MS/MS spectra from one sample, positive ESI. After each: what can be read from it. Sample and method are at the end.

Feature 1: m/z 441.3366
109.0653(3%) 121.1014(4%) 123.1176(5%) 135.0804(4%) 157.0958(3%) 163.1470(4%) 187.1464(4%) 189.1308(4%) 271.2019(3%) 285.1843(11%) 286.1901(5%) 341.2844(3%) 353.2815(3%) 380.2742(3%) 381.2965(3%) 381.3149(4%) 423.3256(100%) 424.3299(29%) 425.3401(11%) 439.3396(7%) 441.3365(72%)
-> Ion C29H45O3+, likely [M+H]+ of C29H44O3; structure open. Observed at 434 s.
Fragment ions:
- m/z 123.1176 C9H15+
- m/z 163.1470 C12H19+
- m/z 285.1843 C19H25O2+
- m/z 423.3256 C29H43O2+
- m/z 441.3365 C29H45O3+ (precursor)

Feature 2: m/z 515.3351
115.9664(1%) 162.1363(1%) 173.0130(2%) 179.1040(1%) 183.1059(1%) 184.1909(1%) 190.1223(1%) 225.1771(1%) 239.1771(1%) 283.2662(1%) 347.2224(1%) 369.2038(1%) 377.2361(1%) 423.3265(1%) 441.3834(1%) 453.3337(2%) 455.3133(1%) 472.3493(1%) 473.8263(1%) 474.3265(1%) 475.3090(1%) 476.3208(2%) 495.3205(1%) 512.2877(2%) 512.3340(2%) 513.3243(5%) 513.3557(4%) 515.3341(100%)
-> Best ion formula, uncertain: C29H48NaO6+. This scan alone may not settle the call. Observed at 434 s.

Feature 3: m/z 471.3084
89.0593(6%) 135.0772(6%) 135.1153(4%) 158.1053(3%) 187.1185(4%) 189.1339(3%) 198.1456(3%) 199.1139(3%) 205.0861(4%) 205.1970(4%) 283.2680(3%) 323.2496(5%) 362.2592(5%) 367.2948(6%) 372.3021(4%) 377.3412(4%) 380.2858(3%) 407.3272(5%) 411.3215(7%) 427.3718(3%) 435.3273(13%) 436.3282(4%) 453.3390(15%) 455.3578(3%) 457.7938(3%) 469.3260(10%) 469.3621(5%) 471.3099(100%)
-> Small ions: 89.0593 C4H9O2+. Possible markers: 89.0593 (polyethylene glycol unit). Observed at 435 s.

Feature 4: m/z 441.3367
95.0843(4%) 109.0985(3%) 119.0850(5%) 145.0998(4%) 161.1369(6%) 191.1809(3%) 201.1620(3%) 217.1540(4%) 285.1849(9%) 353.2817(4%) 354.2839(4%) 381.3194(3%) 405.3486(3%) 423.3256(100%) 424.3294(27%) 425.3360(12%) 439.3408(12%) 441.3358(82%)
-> Ion C29H45O3+, likely [M+H]+ of C29H44O3; structure open. This scan alone may not settle the call. Observed at 435 s.
Fragment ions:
- m/z 119.0850 C9H11+
- m/z 285.1849 C19H25O2+
- m/z 353.2817 C25H37O+
- m/z 423.3256 C29H43O2+
- m/z 441.3358 C29H45O3+ (precursor)

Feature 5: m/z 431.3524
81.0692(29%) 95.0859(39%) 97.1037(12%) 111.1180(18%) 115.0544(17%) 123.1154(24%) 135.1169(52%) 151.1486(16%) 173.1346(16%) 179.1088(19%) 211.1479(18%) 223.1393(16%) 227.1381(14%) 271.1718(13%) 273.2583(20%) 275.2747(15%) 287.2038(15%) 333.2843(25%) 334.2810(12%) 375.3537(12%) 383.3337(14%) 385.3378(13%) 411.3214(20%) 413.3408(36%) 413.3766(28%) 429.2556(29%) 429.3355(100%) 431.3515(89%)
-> Composition C28H47O3+; not identified further. Observed at 435 s.

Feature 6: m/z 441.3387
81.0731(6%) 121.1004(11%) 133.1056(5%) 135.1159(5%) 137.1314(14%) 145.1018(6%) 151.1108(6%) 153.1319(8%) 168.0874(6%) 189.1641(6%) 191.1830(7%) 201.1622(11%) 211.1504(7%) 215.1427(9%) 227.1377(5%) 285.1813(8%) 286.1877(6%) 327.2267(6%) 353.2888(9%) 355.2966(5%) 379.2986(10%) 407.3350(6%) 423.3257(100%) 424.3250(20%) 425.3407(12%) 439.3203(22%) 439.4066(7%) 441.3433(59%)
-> Small ions: 135.1159 C10H15+, 121.1004 C9H13+. Observed at 436 s.

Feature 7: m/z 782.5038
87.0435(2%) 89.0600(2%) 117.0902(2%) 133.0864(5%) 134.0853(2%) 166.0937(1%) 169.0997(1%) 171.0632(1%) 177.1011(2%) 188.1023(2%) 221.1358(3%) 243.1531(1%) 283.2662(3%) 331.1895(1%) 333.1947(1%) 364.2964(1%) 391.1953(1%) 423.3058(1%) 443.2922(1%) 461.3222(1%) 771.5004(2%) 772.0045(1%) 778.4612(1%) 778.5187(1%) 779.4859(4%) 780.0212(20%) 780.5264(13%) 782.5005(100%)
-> Small ions: 133.0864 C6H13O3+, 89.0600 C4H9O2+, 87.0435 C4H7O2+. Possible markers: 133.0864 (polyethylene glycol unit). Observed at 438 s.

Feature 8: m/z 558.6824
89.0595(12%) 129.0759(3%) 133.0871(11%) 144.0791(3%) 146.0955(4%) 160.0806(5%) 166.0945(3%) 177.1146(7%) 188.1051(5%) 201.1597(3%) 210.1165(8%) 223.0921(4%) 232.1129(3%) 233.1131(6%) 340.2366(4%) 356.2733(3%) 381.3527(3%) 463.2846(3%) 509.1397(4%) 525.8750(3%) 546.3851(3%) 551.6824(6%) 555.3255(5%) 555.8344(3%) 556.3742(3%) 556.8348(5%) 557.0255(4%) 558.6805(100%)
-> Small ions: 146.0955 C10H12N+, 89.0595 C4H9O2+. Possible markers: 89.0595 (polyethylene glycol unit). Observed at 438 s.

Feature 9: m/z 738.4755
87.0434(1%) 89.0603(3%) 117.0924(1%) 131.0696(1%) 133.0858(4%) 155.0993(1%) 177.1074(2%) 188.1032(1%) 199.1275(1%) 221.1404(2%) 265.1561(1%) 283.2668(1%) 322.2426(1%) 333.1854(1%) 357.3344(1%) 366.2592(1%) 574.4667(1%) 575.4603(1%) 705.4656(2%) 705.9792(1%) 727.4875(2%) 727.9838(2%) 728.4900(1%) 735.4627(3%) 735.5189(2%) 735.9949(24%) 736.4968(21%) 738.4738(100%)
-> Small ions: 133.0858 C6H13O3+, 89.0603 C4H9O2+. Possible markers: 133.0858 (polyethylene glycol unit). Observed at 440 s.

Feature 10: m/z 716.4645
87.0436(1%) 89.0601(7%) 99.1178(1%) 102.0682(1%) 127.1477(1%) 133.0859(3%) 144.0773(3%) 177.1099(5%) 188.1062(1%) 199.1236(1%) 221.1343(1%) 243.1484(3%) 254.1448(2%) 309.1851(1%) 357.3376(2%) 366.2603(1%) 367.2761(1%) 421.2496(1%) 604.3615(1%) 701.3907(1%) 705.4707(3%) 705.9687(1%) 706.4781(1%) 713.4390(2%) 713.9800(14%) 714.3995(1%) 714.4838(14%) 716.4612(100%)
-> Best ion formula, uncertain: C34H70NO12S+. This scan alone may not settle the call. Observed at 440 s.

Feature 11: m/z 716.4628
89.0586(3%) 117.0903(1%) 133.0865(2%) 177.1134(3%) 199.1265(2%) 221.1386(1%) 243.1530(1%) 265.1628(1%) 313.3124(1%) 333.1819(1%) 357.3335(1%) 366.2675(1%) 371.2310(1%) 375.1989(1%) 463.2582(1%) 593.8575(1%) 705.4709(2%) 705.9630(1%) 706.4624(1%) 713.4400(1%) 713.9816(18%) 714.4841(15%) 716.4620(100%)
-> Best ion formula, uncertain: C34H70NO12S+. This scan alone may not settle the call. Observed at 441 s.

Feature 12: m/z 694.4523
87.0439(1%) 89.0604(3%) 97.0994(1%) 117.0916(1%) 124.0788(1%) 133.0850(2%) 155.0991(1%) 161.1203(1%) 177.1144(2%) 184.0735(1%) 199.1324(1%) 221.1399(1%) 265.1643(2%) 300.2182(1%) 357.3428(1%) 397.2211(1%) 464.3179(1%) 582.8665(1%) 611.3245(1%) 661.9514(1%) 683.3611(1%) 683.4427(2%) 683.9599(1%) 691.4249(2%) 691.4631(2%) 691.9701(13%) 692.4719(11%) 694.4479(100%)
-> Small ions: 117.0916 C6H13O2+, 87.0439 C4H7O2+. Observed at 441 s.

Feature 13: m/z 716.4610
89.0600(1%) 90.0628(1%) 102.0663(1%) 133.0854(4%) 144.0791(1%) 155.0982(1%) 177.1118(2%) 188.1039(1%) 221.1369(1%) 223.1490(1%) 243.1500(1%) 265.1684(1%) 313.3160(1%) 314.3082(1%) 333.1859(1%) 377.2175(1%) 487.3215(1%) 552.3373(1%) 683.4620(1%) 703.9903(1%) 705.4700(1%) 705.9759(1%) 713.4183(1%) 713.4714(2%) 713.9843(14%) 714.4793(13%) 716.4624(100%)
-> Best ion formula, uncertain: C34H70NO12S+. This scan alone may not settle the call. Observed at 442 s.

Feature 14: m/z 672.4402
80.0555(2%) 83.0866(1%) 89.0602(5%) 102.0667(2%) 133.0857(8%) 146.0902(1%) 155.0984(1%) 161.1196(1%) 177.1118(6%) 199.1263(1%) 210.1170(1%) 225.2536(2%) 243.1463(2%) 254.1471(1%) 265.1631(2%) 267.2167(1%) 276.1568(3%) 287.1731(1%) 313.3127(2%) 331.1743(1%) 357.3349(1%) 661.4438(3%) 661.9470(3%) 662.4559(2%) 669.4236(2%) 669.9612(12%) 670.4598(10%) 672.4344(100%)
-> Small ions: 133.0857 C6H13O3+, 89.0602 C4H9O2+. Possible markers: 133.0857 (polyethylene glycol unit), 89.0602 (polyethylene glycol unit). Observed at 442 s.

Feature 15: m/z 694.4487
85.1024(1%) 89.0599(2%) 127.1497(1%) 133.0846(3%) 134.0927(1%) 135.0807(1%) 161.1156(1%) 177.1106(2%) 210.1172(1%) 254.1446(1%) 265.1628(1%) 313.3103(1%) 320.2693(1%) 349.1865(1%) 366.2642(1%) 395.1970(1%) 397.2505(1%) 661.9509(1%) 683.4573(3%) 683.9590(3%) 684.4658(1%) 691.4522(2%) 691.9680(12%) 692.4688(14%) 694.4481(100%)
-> Small ions: 135.0807 C9H11O+, 89.0599 C4H9O2+. Possible markers: 89.0599 (polyethylene glycol unit). Observed at 443 s.
